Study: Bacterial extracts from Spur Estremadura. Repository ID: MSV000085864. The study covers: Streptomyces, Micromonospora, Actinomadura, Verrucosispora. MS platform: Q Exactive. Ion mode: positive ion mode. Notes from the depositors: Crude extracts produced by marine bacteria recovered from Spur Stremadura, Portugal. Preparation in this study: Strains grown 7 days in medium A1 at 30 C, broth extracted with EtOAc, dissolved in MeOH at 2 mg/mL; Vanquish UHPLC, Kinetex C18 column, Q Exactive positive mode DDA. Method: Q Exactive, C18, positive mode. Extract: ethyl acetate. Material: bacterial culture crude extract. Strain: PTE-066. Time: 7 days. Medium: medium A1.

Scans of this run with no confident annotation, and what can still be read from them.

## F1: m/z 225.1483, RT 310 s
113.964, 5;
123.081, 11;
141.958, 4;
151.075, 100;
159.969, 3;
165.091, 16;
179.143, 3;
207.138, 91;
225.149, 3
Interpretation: C13H21O3+; most likely C13H20O3 as [M+H]+. No structure assigned. A better scan would help confirm this. Estimated probability 0.88.
Assigned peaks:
  123.081 = C8H11O+
  151.075 = C9H11O2+ (loss of C4H10O)
  165.091 = C10H13O2+ (loss of C3H8O)
  207.138 = C13H19O2+ (loss of H2O)
  225.149 = precursor

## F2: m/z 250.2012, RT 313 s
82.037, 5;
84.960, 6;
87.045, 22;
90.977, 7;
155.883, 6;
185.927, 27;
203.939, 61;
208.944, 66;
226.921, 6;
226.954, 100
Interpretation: Likely inorganic or metal-containing ion. Estimated probability 0.80.

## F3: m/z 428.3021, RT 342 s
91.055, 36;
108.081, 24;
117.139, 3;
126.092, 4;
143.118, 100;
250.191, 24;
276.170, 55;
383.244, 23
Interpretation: Losses from the precursor: C2H7N to 383.244. Tentative formulas, best first: C24H38N5O2+ (100% of fragment height). If right, neutral C24H37N5O2, [M+H]+. Assuming C24H38N5O2+: peaks explained: 383.244 C22H31N4O2+, 276.170 C15H22N3O2+, 250.191 C14H24N3O+, 143.118 C7H15N2O+, 126.092 C7H12NO+, 108.081 C7H10N+, 91.055 C7H7+.

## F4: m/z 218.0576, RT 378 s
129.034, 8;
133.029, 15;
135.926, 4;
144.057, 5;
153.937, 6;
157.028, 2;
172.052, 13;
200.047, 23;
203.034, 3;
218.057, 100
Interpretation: Losses from the precursor: H2O to 200.047, CH2O2 to 172.052, C2H2O3 to 144.057. Tentative formulas, best first: C8H13NO4P+ (77% of fragment height). If right, neutral C8H12NO4P, [M+H]+.

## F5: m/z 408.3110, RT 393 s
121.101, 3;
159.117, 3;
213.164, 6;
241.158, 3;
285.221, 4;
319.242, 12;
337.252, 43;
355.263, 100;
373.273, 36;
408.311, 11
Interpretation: [M+NH4]+ of C24H38O4; probably 7alpha-hydroxy-3-oxo-5beta-cholan-24-oate, CC(CCC(=O)O)C1CCC2C3C(O)CC4CC(=O)CCC4(C)C3CCC12C or a near isomer. Class: Steroids and steroid derivatives. Estimated probability 0.83.
Assigned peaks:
  213.164 = C16H21+
  319.242 = C24H31+ (loss of H11NO4)
  337.252 = C24H33O+ (loss of H9NO3)
  355.263 = C24H35O2+ (loss of 2 H2O + NH3)
  373.273 = C24H37O3+ (loss of H2O + NH3)
  408.311 = precursor
Possible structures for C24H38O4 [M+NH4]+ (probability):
  12alpha-hydroxy-3-oxo-5beta-cholan-24-oate, CC(CCC(=O)O)C1CCC2C3CCC4CC(=O)CCC4(C)C3CC(O)C12C, p=0.28
  7alpha-hydroxy-3-oxo-5beta-cholan-24-oate, CC(CCC(=O)O)C1CCC2C3C(O)CC4CC(=O)CCC4(C)C3CCC12C, p=0.21
  CC(CCC(=O)O)C1CCC2C3CC(=O)C4CC(O)CCC4(C)C3CCC12C, p=0.03
  none of these, p=0.48

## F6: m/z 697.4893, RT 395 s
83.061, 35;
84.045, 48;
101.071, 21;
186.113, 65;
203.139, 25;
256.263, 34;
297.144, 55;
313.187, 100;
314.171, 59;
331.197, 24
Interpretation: Low-mass fragments fit 101.071 C4H9N2O+, 84.045 C4H6NO+, 83.061 C4H7N2+. Possible markers: 84.045 (glutamate or glutamine fragment).

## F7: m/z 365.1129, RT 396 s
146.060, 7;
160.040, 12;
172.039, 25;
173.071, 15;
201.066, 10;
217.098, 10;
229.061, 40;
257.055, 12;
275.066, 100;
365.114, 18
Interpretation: Tentative formulas, best first: C20H17N2O5+ (97% of fragment height); C12H21N4O7S+ (92% of fragment height). If right, neutral C20H16N2O5, [M+H]+. Assuming C20H17N2O5+: main product ions: 275.066 C13H11N2O5+, 257.055 C13H9N2O4+, 229.061 C12H9N2O3+, 217.098 C12H13N2O2+, 201.066 C11H9N2O2+, 173.071 C10H9N2O+, 172.039 C10H6NO2+, 160.040 C9H6NO2+, 146.060 C9H8NO+.

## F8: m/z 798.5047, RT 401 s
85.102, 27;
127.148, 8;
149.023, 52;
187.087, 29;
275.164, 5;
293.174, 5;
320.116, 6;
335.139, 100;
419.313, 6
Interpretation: Low-mass fragments fit 127.148 C9H19+, 85.102 C6H13+.
